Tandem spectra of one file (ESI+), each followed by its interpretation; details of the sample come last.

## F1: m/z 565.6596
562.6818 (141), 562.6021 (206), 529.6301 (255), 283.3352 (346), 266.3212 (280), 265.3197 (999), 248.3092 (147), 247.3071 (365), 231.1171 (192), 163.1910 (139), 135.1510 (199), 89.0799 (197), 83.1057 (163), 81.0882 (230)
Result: No annotation. Observed at 8.3 min.

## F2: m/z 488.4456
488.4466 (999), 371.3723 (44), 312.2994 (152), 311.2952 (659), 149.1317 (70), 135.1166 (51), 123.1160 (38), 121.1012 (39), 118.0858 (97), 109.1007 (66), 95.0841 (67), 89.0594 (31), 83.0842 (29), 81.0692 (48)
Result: By mass alone: 149.1317 C11H17+, 135.1166 C10H15+, 123.1160 C9H15+, 118.0858 C5H12NO2+, 109.1007 C8H13+, 81.0692 C6H9+. Observed at 7.8 min.

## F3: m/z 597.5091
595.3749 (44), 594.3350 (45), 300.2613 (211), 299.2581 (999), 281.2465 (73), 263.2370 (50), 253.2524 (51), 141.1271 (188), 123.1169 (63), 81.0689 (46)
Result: Ion formula probably C36H69O6+. Another ion of the same compound would help confirm this. Observed at 5.6 min.

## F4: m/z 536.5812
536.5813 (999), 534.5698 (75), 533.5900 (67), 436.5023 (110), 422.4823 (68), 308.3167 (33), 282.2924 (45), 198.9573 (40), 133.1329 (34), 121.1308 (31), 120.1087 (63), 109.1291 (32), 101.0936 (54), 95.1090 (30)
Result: By mass alone: 133.1329 C6H17N2O+. Observed at 8.2 min.

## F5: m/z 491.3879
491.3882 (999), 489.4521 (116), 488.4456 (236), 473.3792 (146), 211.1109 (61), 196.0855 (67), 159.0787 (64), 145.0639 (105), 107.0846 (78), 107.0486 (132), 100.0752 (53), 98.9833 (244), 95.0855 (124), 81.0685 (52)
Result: By mass alone: 107.0846 C8H11+, 107.0486 C7H7O+, 100.0752 C5H10NO+, 95.0855 C7H11+. Observed at 8.5 min.

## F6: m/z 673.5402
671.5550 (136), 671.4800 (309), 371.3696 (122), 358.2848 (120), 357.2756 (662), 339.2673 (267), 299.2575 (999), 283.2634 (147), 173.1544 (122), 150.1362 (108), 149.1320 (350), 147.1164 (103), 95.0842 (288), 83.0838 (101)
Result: Ion formula probably C42H73O6+. Observed at 8.3 min.
Peak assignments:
  95.0842 C7H11+
  147.1164 C11H15+
  149.1320 C11H17+
  299.2575 C18H35O3+
  339.2673 C24H35O+
  357.2756 C24H37O2+
  358.2848 C24H38O2+•

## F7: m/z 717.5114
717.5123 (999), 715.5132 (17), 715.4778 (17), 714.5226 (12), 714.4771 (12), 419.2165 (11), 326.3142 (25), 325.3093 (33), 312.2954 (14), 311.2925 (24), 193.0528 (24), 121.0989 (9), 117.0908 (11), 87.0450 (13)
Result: By mass alone: 117.0908 C6H13O2+. Observed at 7.6 min.

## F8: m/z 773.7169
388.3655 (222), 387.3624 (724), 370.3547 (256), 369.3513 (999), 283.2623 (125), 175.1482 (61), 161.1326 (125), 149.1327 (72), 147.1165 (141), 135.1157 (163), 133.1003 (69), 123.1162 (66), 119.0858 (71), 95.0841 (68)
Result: Ion formula probably C54H93O2+. Another ion of the same compound would help confirm this. Observed at 9.1 min.

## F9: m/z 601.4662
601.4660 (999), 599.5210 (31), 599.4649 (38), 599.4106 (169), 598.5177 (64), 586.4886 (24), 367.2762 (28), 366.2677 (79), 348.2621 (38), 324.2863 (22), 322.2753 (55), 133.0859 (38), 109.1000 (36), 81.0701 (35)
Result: By mass alone: 109.1000 C8H13+, 81.0701 C6H9+. Observed at 7.8 min.

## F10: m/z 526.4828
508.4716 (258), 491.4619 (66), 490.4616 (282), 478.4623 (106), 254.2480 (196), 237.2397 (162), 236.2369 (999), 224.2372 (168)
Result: The ion is C32H64NO4+. A better scan would help confirm this. Observed at 8.4 min.

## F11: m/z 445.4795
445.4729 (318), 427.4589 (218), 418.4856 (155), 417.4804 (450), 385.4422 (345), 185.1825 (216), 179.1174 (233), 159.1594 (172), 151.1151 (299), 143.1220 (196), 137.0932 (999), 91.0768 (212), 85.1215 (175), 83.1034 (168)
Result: By mass alone: 159.1594 C7H19N4+. Observed at 8.3 min.

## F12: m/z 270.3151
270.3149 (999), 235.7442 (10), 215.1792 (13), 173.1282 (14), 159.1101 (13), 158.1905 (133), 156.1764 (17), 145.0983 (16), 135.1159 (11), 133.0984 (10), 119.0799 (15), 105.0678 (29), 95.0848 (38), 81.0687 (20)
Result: Ion formula probably C18H40N+. Observed at 4.8 min.

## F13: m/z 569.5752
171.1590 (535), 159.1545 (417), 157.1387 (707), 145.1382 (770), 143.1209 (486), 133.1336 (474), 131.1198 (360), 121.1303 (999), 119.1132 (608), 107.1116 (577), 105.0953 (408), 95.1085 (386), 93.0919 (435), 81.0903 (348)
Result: By mass alone: 171.1590 C8H19N4+. Observed at 8.2 min.

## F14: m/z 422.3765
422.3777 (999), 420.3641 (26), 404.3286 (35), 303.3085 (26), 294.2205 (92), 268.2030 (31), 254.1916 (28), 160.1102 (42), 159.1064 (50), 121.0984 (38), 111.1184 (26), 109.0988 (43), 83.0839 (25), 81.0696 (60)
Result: By mass alone: 81.0696 C6H9+. Observed at 9.0 min.

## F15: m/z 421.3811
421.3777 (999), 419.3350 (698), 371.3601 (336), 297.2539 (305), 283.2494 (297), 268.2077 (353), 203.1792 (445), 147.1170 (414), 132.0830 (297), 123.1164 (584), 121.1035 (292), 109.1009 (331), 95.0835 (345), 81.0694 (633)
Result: By mass alone: 123.1164 C9H15+, 109.1009 C8H13+, 81.0694 C6H9+. Observed at 8.4 min.

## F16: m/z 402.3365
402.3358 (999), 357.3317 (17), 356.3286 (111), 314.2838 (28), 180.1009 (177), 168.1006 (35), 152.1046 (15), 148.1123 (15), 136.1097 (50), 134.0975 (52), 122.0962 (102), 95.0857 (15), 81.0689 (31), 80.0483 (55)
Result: Likely formula C26H43NO2 ([M+H]+, ion C26H44NO2+). Observed at 7.7 min.
Peak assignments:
  80.0483 C5H6N+
  81.0689 C6H9+
  95.0857 C7H11+
  122.0962 C8H12N+
  168.1006 C9H14NO2+
  180.1009 C10H14NO2+
  356.3286 C25H42N+ (loss of CH2O2)
  402.3358 C26H44NO2+ precursor

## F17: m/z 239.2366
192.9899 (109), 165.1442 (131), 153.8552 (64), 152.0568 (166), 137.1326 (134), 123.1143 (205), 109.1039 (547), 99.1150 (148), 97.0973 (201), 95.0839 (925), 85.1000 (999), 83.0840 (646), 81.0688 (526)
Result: The ion is C16H31O+. A better scan would help confirm this. Some main peaks are unassigned, so the spectrum may be mixed. Observed at 6.8 min.

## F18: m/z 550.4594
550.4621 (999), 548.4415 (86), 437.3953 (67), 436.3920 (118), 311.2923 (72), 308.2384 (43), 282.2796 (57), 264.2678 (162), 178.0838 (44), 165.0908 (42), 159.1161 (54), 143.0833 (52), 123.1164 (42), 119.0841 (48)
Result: By mass alone: 165.0908 C10H13O2+, 159.1161 C12H15+, 123.1164 C9H15+, 119.0841 C9H11+. Tentative formulas, best first: C37H60NO2+ 0.20. Observed at 9.0 min.

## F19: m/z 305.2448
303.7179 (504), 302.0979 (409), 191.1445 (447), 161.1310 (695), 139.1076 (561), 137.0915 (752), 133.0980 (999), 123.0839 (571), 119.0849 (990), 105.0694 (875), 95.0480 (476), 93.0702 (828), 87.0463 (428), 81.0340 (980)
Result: Tentatively the lipid FA 18:1 (C18H34O2, [M+Na]+). Observed at 6.9 min.

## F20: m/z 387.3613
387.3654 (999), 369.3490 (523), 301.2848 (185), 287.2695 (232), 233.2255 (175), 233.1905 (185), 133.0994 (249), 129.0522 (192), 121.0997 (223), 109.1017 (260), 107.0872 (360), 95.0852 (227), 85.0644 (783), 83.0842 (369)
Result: Losses from the precursor: H2O to 369.3490. By mass alone: 121.0997 C9H13+, 95.0852 C7H11+, 85.0644 C5H9O+. Observed at 7.6 min.

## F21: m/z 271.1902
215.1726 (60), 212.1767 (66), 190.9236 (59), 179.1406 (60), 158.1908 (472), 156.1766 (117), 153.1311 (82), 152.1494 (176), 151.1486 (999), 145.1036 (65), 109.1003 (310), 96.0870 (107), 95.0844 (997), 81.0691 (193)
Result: Ion formula probably C15H27O4+. Observed at 4.6 min.

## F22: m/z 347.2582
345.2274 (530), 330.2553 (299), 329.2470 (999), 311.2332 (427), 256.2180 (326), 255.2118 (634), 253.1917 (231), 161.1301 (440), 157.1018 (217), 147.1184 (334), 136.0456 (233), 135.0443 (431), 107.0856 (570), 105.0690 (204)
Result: Losses from the precursor: H2O to 329.2470. By mass alone: 107.0856 C8H11+, 105.0690 C8H9+. Observed at 5.0 min.

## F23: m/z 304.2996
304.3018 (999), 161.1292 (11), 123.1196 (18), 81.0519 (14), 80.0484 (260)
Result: By mass alone: 80.0484 C5H6N+. Tentative formulas, best first: C21H38N+ 0.20. Observed at 6.0 min.

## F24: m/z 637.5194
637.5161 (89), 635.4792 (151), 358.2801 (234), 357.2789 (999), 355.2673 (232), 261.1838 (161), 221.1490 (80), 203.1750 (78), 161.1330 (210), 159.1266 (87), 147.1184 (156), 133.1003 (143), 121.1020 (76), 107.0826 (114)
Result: Ion formula probably C42H69O4+. Another ion of the same compound would help confirm this. Observed at 9.2 min.

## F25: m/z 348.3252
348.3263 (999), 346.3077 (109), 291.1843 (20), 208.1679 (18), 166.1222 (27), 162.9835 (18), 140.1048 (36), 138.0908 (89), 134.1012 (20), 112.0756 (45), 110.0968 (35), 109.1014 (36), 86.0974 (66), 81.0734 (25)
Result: By mass alone: 166.1222 C10H16NO+, 138.0908 C8H12NO+, 112.0756 C6H10NO+. Observed at 7.6 min.

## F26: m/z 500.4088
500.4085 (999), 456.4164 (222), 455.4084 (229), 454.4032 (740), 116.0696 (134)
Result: Losses from the precursor: CO2 to 456.4164. Tentative formulas, best first: C32H54NO3+ 0.94. The first would be C32H53NO3 as [M+H]+. Under C32H54NO3+: fragments: 456.4164 C31H54NO+, 454.4032 C31H52NO+, 116.0696 C5H10NO2+. Observed at 7.1 min.

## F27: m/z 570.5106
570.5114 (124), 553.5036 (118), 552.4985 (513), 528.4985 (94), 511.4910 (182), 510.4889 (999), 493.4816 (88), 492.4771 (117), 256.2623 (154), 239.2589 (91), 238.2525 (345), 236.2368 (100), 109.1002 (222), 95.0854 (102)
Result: Likely formula C34H67NO5 ([M+H]+, ion C34H68NO5+). Observed at 8.8 min.

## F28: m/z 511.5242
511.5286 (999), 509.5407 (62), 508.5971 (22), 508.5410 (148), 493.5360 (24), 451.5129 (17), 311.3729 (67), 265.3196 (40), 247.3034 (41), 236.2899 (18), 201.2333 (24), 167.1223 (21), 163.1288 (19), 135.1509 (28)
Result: Unassigned. Observed at 8.1 min.

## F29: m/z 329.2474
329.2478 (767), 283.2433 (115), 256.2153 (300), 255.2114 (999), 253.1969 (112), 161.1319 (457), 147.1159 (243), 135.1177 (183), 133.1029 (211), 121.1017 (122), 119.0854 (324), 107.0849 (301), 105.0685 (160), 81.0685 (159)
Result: By mass alone: 161.1319 C12H17+, 147.1159 C11H15+, 119.0854 C9H11+, 107.0849 C8H11+, 105.0685 C8H9+. Observed at 5.0 min.

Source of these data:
Source: Homo sapiens
Mass spectrometer: maXis
Extract: 90% ethanol
Material: feces (swab extract)
Title: AMG 500 09202016
